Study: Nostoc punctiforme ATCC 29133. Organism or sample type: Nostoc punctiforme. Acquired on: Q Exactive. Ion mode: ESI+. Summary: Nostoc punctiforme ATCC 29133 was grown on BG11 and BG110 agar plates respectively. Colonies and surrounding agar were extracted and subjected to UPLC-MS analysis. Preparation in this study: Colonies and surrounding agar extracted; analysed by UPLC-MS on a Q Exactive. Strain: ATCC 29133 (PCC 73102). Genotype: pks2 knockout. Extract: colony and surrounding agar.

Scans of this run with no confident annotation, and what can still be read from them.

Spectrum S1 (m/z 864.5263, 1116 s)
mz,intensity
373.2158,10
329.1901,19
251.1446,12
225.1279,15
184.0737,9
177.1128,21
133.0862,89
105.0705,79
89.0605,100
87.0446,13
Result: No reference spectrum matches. No confident formula. Small ions: 105.0705 C8H9+, 89.0605 C4H9O2+, 87.0446 C4H7O2+. Often a marker: 89.0605 (polyethylene glycol unit); isomers are possible.

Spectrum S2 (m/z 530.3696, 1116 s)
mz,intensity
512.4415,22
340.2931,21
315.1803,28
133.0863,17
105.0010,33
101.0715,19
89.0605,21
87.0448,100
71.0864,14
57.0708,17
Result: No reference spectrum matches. No confident formula. Small ions: 101.0715 C4H9N2O+, 89.0605 C4H9O2+, 87.0448 C4H7O2+, 71.0864 C5H11+, 57.0708 C4H9+. Often a marker: 89.0605 (polyethylene glycol unit); isomers are possible.

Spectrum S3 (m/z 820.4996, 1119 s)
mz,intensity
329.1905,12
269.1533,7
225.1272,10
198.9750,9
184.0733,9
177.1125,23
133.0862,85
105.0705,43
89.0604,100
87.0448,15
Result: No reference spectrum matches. No confident formula. Small ions: 105.0705 C8H9+, 89.0604 C4H9O2+, 87.0448 C4H7O2+. Often a marker: 89.0604 (polyethylene glycol unit); isomers are possible.

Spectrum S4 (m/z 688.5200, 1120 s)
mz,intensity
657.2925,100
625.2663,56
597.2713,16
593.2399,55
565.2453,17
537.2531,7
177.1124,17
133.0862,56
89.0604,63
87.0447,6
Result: Ion C34H74NO12+, likely [M+NH4]+ of C34H70O12; structure open. Some main peaks are unassigned, so the spectrum may be mixed.

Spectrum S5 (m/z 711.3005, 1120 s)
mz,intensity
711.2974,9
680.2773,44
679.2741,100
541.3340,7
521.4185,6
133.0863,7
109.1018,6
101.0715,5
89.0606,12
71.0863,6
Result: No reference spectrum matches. No confident formula. Precursor loses CH4O to 679.2741. Small ions: 109.1018 C8H13+, 101.0715 C4H9N2O+, 89.0606 C4H9O2+, 71.0863 C5H11+.

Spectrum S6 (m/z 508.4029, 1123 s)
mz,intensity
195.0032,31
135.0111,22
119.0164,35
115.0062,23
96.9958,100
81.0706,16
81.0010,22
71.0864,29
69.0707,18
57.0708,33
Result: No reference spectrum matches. Candidate ion formulas, none certain: C27H58NO5S+ (score 0.10, explains 85%). Small ions: 81.0706 C6H9+, 71.0864 C5H11+, 69.0707 C5H9+, 57.0708 C4H9+.

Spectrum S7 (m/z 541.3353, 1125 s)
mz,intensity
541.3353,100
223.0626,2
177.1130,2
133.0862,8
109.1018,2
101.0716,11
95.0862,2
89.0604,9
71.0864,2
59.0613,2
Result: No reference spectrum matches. Candidate ion formulas, none certain: C24H49N2O11+ (score 0.19, explains 92%). Small ions: 109.1018 C8H13+, 101.0716 C4H9N2O+, 95.0862 C7H11+, 89.0604 C4H9O2+, 71.0864 C5H11+, 59.0613 C2H7N2+. Often a marker: 89.0604 (polyethylene glycol unit); isomers are possible.

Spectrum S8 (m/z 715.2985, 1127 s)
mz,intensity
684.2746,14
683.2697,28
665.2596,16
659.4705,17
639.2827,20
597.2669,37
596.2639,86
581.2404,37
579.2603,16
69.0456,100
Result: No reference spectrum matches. No confident formula. Small ions: 69.0456 C3H5N2+.

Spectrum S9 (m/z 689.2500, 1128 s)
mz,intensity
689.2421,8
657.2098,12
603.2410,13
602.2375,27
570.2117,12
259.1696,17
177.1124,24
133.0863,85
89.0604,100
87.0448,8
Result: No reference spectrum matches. Candidate ion formulas, none certain: C38H38N2NaO9+ (score 0.13, explains 94%). Small ions: 89.0604 C4H9O2+, 87.0448 C4H7O2+. Often a marker: 89.0604 (polyethylene glycol unit); isomers are possible.

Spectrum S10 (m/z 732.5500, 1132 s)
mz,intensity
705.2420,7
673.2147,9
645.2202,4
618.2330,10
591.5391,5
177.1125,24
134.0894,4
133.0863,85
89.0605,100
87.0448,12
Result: Tentatively CCCCCCCCCCCCOCCOCCOCCOCCOCCOCCOCCOCCOCCOCCOCCOCCO or a related isomer (C36H74O13, [M+NH4]+).
Chance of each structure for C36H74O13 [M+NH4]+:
CCCCCCCCCCCCOCCOCCOCCOCCOCCOCCOCCOCCOCCOCCOCCOCCO (56%)
CCCCCCCCCCCCC(O)COCCOCCOCCOCCOCCOCCOCCOCCOCCOCCOCCO (3%)
none of these (41%)
Assigned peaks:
m/z 177.1125 C8H17O4+
m/z 133.0863 C6H13O3+
m/z 89.0605 C4H9O2+
m/z 87.0448 C4H7O2+

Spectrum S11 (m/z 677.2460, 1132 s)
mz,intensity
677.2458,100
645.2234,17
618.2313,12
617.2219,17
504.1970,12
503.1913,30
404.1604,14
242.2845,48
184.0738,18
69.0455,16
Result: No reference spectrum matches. No confident formula. Precursor loses CH4O to 645.2234. Small ions: 69.0455 C3H5N2+.

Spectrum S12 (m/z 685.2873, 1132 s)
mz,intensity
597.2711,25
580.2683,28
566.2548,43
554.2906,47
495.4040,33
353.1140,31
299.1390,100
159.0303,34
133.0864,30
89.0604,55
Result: Ion C37H41N4O9+, likely [M+H]+ of C37H40N4O9; structure open. A better scan would help confirm this.
Assigned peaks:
m/z 554.2906 C35H40NO5+
m/z 353.1140 C19H17N2O5+
m/z 299.1390 C17H19N2O3+

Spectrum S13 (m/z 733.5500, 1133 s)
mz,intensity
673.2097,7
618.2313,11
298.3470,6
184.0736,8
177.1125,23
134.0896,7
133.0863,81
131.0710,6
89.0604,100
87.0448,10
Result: Ion C36H78NO13+, likely [M+NH4]+ of C36H74O13; structure open. The selected precursor is its M+1 isotope peak.

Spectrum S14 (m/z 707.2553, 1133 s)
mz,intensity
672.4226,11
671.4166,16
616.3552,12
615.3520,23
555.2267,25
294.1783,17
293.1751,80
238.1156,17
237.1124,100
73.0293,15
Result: Best ion formula, uncertain: C34H43O16+.
Assigned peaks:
m/z 555.2267 C30H35O10+
m/z 293.1751 C17H25O4+
m/z 237.1124 C13H17O4+
m/z 73.0293 C3H5O2+

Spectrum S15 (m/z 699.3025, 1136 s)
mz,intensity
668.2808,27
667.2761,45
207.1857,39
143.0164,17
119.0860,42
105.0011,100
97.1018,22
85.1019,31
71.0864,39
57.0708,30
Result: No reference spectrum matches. No confident formula. Precursor loses CH4O to 667.2761. Small ions: 119.0860 C9H11+, 97.1018 C7H13+, 85.1019 C6H13+, 71.0864 C5H11+, 57.0708 C4H9+.

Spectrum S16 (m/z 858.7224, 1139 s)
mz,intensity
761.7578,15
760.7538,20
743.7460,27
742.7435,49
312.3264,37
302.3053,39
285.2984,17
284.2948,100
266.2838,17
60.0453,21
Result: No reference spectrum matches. No confident formula. Small ions: 60.0453 C2H6NO+.

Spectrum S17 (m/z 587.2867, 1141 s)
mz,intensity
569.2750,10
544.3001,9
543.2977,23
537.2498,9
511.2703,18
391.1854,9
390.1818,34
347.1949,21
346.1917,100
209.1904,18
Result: Ion C33H39N4O6+, likely [M+H]+ of C33H38N4O6; structure open.
Assigned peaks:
m/z 569.2750 C33H37N4O5+
m/z 543.2977 C32H39N4O4+
m/z 537.2498 C32H33N4O4+
m/z 390.1818 C23H24N3O3+
m/z 346.1917 C22H24N3O+
m/z 209.1904 C14H25O+

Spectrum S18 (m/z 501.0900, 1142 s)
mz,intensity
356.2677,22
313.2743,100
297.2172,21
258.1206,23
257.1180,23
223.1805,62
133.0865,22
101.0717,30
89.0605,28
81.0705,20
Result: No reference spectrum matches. No confident formula. Small ions: 101.0717 C4H9N2O+, 89.0605 C4H9O2+, 81.0705 C6H9+. Often a marker: 89.0605 (polyethylene glycol unit); isomers are possible.

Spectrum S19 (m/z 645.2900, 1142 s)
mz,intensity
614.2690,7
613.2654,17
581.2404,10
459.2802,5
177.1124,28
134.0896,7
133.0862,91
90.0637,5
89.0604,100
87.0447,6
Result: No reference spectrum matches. No confident formula. Precursor loses CH4O to 613.2654. Small ions: 89.0604 C4H9O2+, 87.0447 C4H7O2+. Often a marker: 89.0604 (polyethylene glycol unit); isomers are possible.

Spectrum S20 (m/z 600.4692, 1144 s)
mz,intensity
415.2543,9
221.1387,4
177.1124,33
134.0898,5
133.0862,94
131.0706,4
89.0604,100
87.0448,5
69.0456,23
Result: [M+NH4]+ of C30H62O10; probably Polidocanol, CCCCCCCCCCCCOCCOCCOCCOCCOCCOCCOCCOCCOCCO or a near isomer.
Chance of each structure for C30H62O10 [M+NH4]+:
Polidocanol, CCCCCCCCCCCCOCCOCCOCCOCCOCCOCCOCCOCCOCCO (85%)
none of these (15%)
Assigned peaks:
m/z 415.2543 C18H39O10+
m/z 221.1387 C10H21O5+
m/z 177.1124 C8H17O4+
m/z 133.0862 C6H13O3+
m/z 89.0604 C4H9O2+
m/z 87.0448 C4H7O2+

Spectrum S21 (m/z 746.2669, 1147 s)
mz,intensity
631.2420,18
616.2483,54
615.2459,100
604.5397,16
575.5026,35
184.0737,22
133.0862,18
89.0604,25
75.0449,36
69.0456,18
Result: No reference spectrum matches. No confident formula. Small ions: 89.0604 C4H9O2+, 75.0449 C3H7O2+, 69.0456 C3H5N2+. Often a marker: 89.0604 (polyethylene glycol unit); isomers are possible.

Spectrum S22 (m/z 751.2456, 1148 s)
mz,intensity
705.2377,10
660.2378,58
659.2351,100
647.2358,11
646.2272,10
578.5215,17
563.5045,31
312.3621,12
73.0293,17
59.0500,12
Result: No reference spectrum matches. No confident formula. Small ions: 73.0293 C3H5O2+, 59.0500 C3H7O+.

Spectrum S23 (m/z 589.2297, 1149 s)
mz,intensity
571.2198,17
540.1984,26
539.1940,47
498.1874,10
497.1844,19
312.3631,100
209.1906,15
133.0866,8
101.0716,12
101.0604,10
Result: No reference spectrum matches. No confident formula. Precursor loses H2O to 571.2198. Small ions: 101.0716 C4H9N2O+.

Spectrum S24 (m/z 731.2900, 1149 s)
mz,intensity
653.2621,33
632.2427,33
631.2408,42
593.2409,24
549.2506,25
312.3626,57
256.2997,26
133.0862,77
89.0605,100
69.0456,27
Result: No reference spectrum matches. No confident formula. Small ions: 89.0605 C4H9O2+, 69.0456 C3H5N2+. Often a marker: 89.0605 (polyethylene glycol unit); isomers are possible.

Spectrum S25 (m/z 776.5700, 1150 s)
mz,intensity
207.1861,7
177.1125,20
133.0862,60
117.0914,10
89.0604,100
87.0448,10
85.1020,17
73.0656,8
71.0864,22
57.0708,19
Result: Ion C38H82NO14+, likely [M+NH4]+ of C38H78O14; structure open.
Chance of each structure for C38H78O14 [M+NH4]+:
CCCCCCCCCCCCOCCOCCOCCOCCOCCOCCOCCOCCOCCOCCOCCOCCOCCO (30%)
none of these (70%)
Assigned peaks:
m/z 177.1125 C8H17O4+
m/z 133.0862 C6H13O3+
m/z 117.0914 C6H13O2+
m/z 89.0604 C4H9O2+
m/z 87.0448 C4H7O2+
m/z 85.1020 C6H13+
m/z 73.0656 C4H9O+
m/z 71.0864 C5H11+
m/z 57.0708 C4H9+

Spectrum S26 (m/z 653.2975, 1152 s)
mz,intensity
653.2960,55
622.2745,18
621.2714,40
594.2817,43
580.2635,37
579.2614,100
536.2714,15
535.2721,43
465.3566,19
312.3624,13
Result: Best ion formula, uncertain: C37H41N4O7+.
Assigned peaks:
m/z 653.2960 C37H41N4O7+ precursor
m/z 621.2714 C36H37N4O6+
m/z 579.2614 C34H35N4O5+
m/z 536.2714 C34H36N2O4+•

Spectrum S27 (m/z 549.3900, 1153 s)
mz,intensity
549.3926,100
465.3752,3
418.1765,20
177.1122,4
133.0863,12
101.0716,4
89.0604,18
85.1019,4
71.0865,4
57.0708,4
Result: Ion C34H54NaO4+, likely [M+Na]+ of C34H54O4; structure open. Another ion of the same compound would help confirm this.
Assigned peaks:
m/z 549.3926 C34H54NaO4+ precursor
m/z 85.1019 C6H13+
m/z 71.0865 C5H11+
m/z 57.0708 C4H9+

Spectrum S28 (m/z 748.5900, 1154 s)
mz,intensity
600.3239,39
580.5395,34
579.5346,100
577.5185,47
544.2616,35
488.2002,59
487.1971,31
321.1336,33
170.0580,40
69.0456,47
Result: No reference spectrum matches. No confident formula. Small ions: 69.0456 C3H5N2+.

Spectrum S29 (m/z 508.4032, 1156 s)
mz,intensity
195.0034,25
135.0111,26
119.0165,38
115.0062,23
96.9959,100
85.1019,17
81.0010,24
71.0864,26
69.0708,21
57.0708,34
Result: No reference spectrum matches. No confident formula. Small ions: 85.1019 C6H13+, 71.0864 C5H11+, 69.0708 C5H9+, 57.0708 C4H9+.

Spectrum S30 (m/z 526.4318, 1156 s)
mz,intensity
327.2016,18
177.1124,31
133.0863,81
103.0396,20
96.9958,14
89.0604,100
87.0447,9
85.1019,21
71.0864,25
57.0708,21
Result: Tentatively CCCCCCCCCCCCCOCCOCCOCCOCCOCCOCCOCCO or a related isomer (C27H56O8, [M+NH4]+). Class: Organooxygen compounds.
Chance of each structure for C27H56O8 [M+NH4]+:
CCCCCCCCCCCCCOCCOCCOCCOCCOCCOCCOCCO (38%)
CC(C)CCCCCCCCCCOCCOCCOCCOCCOCCOCCOCCO (4%)
none of these (58%)
Assigned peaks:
m/z 327.2016 C14H31O8+
m/z 103.0396 C4H7O3+
m/z 87.0447 C4H7O2+
m/z 85.1019 C6H13+
m/z 71.0864 C5H11+
m/z 57.0708 C4H9+
